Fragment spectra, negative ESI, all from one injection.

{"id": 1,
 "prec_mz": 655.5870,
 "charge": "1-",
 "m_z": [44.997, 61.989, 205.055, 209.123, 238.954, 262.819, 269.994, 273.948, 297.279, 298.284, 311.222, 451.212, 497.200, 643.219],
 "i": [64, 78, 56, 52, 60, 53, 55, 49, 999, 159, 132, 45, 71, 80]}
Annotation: Ion formula probably C40H79O6-. Retention time: 4.4 min. CE 20.
Assigned peaks: 44.997 CHO2-; 297.279 C19H37O2-; 311.222 C18H31O4-

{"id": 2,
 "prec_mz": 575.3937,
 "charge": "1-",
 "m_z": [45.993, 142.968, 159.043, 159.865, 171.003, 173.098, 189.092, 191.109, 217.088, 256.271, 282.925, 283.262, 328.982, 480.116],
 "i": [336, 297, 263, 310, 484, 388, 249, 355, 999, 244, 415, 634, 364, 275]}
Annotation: Unknown. Retention time: 4.4 min. CE 20.

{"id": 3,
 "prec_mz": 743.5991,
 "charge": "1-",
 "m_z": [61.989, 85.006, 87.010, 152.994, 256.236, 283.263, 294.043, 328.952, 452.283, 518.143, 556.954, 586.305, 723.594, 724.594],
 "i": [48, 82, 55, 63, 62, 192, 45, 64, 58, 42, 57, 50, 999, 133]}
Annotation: Losses from the precursor: HF to 723.594. Retention time: 4.3 min. CE 20.

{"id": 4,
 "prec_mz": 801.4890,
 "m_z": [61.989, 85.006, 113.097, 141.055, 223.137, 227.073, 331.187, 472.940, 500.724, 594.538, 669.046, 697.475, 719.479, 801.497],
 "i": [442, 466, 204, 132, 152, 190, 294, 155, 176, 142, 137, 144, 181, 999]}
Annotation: Unknown. Retention time: 4.3 min. CE 20.

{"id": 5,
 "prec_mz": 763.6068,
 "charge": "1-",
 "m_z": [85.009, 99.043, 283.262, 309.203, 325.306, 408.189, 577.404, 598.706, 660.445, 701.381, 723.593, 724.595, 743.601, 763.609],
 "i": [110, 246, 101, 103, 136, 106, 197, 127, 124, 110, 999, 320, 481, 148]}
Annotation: Losses from the precursor: HF to 743.601. Retention time: 4.3 min. CE 20.

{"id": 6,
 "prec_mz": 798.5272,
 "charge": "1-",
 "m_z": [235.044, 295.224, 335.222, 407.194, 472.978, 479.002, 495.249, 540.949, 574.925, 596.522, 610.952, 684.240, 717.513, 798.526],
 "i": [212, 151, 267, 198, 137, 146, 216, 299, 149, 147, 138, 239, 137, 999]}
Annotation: Ion formula probably C43H77NO10P-. Retention time: 4.6 min. CE 20.

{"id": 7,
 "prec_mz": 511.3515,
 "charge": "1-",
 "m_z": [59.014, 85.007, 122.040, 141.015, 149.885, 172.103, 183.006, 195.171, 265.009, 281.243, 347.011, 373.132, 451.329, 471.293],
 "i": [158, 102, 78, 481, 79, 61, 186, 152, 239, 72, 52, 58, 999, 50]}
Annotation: Losses from the precursor: C2H4O2 to 451.329. The spectrum may be mixed. Retention time: 4.4 min. CE 20.

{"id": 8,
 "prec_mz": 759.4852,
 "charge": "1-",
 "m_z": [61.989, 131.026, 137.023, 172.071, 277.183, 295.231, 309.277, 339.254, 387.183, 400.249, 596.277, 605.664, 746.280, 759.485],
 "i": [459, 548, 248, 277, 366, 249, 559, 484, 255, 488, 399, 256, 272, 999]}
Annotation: Unassigned. Retention time: 4.4 min. CE 20.

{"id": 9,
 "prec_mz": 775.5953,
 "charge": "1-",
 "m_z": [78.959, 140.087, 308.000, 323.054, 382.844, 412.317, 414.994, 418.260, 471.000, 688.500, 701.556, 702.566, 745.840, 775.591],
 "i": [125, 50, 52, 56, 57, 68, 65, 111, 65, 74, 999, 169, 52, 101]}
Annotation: Likely the lipid SM 35:1;O2 (C40H81N2O6P, [M+CH3COO]-). Retention time: 8.0 min. CE 20.
Assigned peaks: 78.959 O3P-; 775.591 C42H84N2O8P- precursor

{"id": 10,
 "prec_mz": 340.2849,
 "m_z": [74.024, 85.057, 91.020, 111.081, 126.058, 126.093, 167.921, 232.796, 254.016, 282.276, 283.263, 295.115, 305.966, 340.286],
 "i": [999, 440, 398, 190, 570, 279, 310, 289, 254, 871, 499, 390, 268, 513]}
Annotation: Ion formula probably C20H38NO3-. Retention time: 4.3 min. CE 20.

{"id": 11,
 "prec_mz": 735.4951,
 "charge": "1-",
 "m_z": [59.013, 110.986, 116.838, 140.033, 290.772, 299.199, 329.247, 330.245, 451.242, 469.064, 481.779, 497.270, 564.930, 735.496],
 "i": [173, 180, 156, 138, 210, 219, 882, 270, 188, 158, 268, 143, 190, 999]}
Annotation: A weak lead: PA 39:5, C42H73O8P, [M-H]-. Retention time: 7.3 min. CE 20.
Assigned peaks: 59.013 C2H3O2-; 110.986 CH4O4P-; 329.247 C22H33O2-; 451.242 C21H40O8P-; 497.270 C26H42O7P-; 735.496 C42H72O8P- precursor

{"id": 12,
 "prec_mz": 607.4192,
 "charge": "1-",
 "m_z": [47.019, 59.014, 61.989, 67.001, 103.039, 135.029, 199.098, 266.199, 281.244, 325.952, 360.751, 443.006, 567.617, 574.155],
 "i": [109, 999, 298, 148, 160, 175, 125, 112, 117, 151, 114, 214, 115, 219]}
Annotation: No confident match or formula. Retention time: 5.1 min. CE 20.

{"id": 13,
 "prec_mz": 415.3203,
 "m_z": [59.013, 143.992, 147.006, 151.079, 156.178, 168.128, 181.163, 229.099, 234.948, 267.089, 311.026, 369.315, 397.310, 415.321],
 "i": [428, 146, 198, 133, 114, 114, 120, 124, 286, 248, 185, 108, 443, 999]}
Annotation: Ion formula probably C27H43O3-. Retention time: 4.5 min. CE 20.

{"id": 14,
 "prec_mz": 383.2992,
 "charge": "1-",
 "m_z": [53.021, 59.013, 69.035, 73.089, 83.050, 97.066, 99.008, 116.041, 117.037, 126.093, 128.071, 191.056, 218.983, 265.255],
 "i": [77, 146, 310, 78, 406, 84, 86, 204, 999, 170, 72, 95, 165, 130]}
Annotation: Unknown. Retention time: 4.3 min. CE 20.

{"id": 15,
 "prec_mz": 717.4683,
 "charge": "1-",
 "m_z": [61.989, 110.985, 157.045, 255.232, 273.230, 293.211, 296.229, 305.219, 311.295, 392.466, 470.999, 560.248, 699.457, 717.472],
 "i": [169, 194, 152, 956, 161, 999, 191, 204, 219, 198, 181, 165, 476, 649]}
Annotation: Losses from the precursor: H2O to 699.457. Formula candidates: C40H65N2O9-, score 0.18. Retention time: 4.4 min. CE 20.

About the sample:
Study organism: Mesocricetus auratus
Instrument: Agilent 6545 QTOF
Preparation in this study: Right brain hemisphere snap-frozen, lipids extracted at CEMBIO; reversed-phase UHPLC (Poroshell 120 EC-C18) with Agilent 6545 QTOF-MS, positive and negative ESI, iterative MS/MS.
Sample metadata: material: Brain; chromatography: Reversed phase; Agilent InfinityLab Poroshell 120 EC-C18 (100 x 3mm,2.7um)
Study: Advanced Lipidomics Using UHPLC-ESI-QTOF-MS/MS Reveals Novel Lipids in Hibernating Syrian Hamsters
